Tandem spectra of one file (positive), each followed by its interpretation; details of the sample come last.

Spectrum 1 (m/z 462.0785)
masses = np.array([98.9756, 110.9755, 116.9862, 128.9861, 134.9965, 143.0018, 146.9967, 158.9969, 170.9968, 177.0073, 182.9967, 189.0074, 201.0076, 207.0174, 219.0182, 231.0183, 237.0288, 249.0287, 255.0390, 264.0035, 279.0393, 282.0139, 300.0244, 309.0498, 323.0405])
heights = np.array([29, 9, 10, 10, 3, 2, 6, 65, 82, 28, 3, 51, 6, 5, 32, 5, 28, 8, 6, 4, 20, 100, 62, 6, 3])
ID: Mass differences fit C6H10O5 to 300.0244, C6H12O6 to 282.0139. RT 0.3 min.

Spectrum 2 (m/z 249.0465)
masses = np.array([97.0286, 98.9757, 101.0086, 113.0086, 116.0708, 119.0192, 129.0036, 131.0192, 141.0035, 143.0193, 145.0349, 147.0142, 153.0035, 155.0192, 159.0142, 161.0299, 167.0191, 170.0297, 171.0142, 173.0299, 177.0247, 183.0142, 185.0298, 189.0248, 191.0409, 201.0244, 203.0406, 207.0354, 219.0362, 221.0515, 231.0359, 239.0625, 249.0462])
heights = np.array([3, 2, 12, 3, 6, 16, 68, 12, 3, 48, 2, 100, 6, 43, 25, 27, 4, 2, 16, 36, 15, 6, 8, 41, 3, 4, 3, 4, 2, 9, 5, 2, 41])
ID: Mass differences fit C2H4O2 to 189.0248. RT 0.3 min.

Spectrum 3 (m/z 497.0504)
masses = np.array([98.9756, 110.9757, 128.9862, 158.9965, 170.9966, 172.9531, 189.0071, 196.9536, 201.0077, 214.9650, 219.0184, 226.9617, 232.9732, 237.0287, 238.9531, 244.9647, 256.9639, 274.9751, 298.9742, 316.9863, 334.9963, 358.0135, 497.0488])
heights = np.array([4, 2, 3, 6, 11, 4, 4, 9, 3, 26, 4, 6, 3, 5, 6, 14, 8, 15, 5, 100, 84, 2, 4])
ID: Mass differences fit C6H10O5 to 334.9963, C6H12O6 to 316.9863. RT 0.4 min.

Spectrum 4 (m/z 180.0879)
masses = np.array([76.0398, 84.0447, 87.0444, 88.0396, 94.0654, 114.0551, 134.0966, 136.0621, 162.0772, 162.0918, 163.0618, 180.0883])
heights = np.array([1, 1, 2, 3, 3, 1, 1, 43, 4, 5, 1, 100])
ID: Ion formula probably C7H10N5O+. RT 0.4 min.
Chance of each structure for C7H9N5O [M+H]+: 29% 2-(6-aminopurin-9-yl)ethanol, Nc1ncnc2c1ncn2CCO; 11% 2-(6-imino-7H-purin-1-yl)ethanol, N=c1c2[nH]cnc2ncn1CCO; 60% other
Annotated peaks: 136.0621 C5H6N5+ (C2H4O lost); 162.0772 C7H8N5+ (H2O lost); 180.0883 precursor

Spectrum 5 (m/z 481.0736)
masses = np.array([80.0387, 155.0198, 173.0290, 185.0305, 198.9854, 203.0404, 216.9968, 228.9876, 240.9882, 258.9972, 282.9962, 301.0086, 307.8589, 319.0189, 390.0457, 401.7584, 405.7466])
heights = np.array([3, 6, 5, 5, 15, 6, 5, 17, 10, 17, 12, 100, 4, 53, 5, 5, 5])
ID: Mass differences fit C6H10O5 to 319.0189, C6H12O6 to 301.0086. RT 0.4 min.

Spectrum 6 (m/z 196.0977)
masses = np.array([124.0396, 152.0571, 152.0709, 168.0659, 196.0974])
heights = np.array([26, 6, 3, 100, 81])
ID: Ion C10H14NO3+, likely [M]+ of C10H14NO3; structure open. RT 0.4 min.
Chance of each structure for C10H14NO3 [M]+: 17% CCOC(=O)c1ccc[n+](CCO)c1 (in silico); 4% CCOC(=O)c1cc[n+](CCO)cc1 (in silico); 79% other
Annotated peaks: 124.0396 C6H6NO2+ (C4H8O lost); 168.0659 C8H10NO3+ (C2H4 lost); 196.0974 precursor

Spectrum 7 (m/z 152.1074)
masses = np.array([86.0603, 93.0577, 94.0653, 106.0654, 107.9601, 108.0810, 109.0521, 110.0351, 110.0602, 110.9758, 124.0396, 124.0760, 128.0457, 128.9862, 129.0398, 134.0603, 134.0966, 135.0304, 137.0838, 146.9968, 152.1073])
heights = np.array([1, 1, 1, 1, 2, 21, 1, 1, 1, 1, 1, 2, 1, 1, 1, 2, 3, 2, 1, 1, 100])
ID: Ion C9H14NO+, likely [M+H]+ of C9H13NO; structure open. RT 0.4 min.
Annotated peaks: 86.0603 C4H8NO+ (C5H6 lost); 106.0654 C7H8N+ (C2H6O lost); 108.0810 C7H10N+ (C2H4O lost); 124.0760 C7H10NO+ (C2H4 lost); 134.0966 C9H12N+ (H2O lost); 152.1073 precursor

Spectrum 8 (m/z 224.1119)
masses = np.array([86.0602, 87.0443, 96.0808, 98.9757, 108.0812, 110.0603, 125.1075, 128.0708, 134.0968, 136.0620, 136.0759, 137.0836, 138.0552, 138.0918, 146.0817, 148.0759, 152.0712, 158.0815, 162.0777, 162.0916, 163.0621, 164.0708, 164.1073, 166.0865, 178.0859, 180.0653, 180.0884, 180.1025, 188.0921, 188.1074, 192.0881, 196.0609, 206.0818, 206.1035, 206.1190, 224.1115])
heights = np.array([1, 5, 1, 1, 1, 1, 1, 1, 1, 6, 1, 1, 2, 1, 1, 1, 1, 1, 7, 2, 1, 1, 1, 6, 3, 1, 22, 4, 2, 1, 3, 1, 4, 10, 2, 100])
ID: Low-mass fragments fit 146.0817 C6H12NO3+, 87.0443 C4H7O2+, 86.0602 C4H8NO+. RT 0.4 min.

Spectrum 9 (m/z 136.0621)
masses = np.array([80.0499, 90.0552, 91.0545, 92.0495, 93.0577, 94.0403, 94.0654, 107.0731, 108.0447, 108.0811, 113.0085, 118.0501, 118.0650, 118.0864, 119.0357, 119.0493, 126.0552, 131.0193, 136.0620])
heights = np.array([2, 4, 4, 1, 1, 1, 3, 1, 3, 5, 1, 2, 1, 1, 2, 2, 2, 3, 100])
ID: Ion formula C5H6N5+; adduct and structure open. RT 0.4 min.

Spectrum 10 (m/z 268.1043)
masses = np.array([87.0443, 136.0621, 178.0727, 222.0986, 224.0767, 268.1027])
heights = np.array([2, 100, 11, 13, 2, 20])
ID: [M+H]+ of C10H13N5O4; best candidate, uncertain: Adenosine, Nc1ncnc2c1ncn2C1OC(CO)C(O)C1O. Likely class: Imidazopyrimidines. RT 0.5 min.
Chance of each structure for C10H13N5O4 [M+H]+: 68% Adenosine, Nc1ncnc2c1ncn2C1OC(CO)C(O)C1O; 32% other
Annotated peaks: 136.0621 C5H6N5+ (C5H8O4 lost); 178.0727 C7H8N5O+ (C3H6O3 lost); 222.0986 C9H12N5O2+ (CH2O2 lost); 268.1027 precursor

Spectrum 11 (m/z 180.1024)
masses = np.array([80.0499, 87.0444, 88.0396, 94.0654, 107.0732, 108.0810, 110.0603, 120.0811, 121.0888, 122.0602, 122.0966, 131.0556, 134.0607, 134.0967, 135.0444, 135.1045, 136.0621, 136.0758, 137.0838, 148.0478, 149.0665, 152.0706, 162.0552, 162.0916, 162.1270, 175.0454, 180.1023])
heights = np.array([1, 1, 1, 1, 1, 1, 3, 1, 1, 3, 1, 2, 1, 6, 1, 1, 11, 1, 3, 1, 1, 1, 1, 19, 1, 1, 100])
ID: Ion C10H14NO2+, likely [M+H]+ of C10H13NO2; structure open. RT 0.5 min.
Chance of each structure for C10H13NO2 [M+H]+: 6% Maltoxazine, O=C1CCC2=C1N1CCCC1OC2; 4% CC(O)=C1CC(=O)C2=C1CCCN2; 90% other
Annotated peaks: 80.0499 C5H6N+ (C5H8O2 lost); 87.0444 C4H7O2+ (C6H7N lost); 88.0396 C3H6NO2+ (C7H8 lost); 94.0654 C6H8N+ (C4H6O2 lost); 108.0810 C7H10N+ (C3H4O2 lost); 110.0603 C6H8NO+ (C4H6O lost); 120.0811 C8H10N+ (C2H4O2 lost); 122.0602 C7H8NO+ (C3H6O lost); 122.0966 C8H12N+ (C2H2O2 lost); 134.0607 C8H8NO+ (C2H6O lost); 134.0967 C9H12N+ (CH2O2 lost); 135.0444 C8H7O2+ (C2H7N lost); 136.0758 C8H10NO+ (C2H4O lost); 137.0838 C8H11NO+•; 152.0706 C8H10NO2+ (C2H4 lost); 162.0916 C10H12NO+ (H2O lost); 180.1023 precursor

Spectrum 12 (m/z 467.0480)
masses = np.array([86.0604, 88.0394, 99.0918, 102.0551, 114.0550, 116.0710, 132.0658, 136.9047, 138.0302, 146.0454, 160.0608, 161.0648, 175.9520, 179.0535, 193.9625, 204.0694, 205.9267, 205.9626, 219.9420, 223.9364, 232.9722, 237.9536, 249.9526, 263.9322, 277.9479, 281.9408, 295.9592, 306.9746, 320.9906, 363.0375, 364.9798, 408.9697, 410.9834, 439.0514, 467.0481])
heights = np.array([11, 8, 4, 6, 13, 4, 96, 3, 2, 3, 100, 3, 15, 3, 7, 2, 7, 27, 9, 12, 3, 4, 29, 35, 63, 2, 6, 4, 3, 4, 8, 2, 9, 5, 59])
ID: Low-mass fragments fit 132.0658 C5H10NO3+, 114.0550 C5H8NO2+, 102.0551 C4H8NO2+, 88.0394 C3H6NO2+, 86.0604 C4H8NO+. RT 0.5 min.

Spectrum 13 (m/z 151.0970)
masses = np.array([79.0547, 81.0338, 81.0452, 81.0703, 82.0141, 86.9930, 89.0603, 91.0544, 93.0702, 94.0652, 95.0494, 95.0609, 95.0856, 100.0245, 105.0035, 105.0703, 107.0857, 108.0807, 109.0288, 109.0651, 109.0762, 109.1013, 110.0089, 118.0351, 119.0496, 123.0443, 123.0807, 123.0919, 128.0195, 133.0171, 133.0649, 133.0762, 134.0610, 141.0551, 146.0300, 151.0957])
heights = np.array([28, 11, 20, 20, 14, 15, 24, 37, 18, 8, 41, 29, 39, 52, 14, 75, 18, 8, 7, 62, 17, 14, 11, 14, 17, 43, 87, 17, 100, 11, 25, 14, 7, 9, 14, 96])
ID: Ion formula probably C6H15O4+. RT 0.5 min.

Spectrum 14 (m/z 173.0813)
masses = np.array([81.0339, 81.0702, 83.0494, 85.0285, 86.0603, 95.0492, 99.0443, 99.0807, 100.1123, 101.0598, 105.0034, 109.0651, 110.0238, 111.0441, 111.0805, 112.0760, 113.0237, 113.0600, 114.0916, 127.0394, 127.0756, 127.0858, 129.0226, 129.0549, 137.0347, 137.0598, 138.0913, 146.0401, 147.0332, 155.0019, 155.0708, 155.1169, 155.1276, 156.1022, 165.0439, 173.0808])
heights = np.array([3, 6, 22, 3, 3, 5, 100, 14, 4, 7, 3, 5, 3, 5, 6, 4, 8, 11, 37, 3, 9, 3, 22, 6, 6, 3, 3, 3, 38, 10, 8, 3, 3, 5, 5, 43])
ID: Ion formula C8H13O4+; adduct and structure open. This scan alone may not settle the call. RT 0.5 min.
Annotated peaks: 81.0702 C6H9+ (C2H4O4 lost); 83.0494 C5H7O+ (C3H6O3 lost); 95.0492 C6H7O+ (C2H6O3 lost); 99.0443 C5H7O2+ (C3H6O2 lost); 99.0807 C6H11O+ (C2H2O3 lost); 101.0598 C5H9O2+ (C3H4O2 lost); 109.0651 C7H9O+ (CH2O2 + H2O lost); 111.0441 C6H7O2+ (C2H6O2 lost); 111.0805 C7H11O+ (CH2O3 lost); 113.0237 C5H5O3+ (C3H8O lost); 113.0600 C6H9O2+ (C2H4O2 lost); 127.0756 C7H11O2+ (CH2O2 lost); 129.0549 C6H9O3+ (C2H4O lost); 155.0708 C8H11O3+ (H2O lost); 173.0808 precursor

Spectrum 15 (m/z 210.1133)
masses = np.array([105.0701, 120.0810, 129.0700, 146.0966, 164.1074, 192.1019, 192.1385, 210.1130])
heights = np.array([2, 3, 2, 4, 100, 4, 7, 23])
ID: [M+H]+ of C11H15NO3; best candidate, uncertain: 2-(2-hydroxyethylamino)-3-phenylpropanoic acid, O=C(O)C(Cc1ccccc1)NCCO. Likely class: Carboxylic acids and derivatives. RT 0.5 min.
Chance of each structure for C11H15NO3 [M+H]+: 68% 2-(2-hydroxyethylamino)-3-phenylpropanoic acid, O=C(O)C(Cc1ccccc1)NCCO; 32% other
Annotated peaks: 146.0966 C10H12N+ (CH2O2 + H2O lost); 164.1074 C10H14NO+ (CH2O2 lost); 192.1019 C11H14NO2+ (H2O lost); 210.1130 precursor

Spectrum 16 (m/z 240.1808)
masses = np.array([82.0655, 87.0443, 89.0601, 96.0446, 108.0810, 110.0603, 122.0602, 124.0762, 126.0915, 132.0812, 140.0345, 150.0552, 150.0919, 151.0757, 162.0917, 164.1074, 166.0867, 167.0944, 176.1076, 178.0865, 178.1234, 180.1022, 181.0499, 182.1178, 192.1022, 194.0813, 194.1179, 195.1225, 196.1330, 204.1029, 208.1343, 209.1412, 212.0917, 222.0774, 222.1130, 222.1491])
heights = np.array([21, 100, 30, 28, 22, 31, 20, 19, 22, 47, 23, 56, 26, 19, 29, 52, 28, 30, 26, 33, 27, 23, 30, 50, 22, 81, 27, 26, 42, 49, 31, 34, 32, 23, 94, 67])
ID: Ion formula C10H26NO5+; adduct and structure open. This scan alone may not settle the call. RT 0.5 min.

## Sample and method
Organism listed for the study: Homo sapiens
MS platform: Q Exactive
Run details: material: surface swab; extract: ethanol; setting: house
Project: Homechem LCMS data
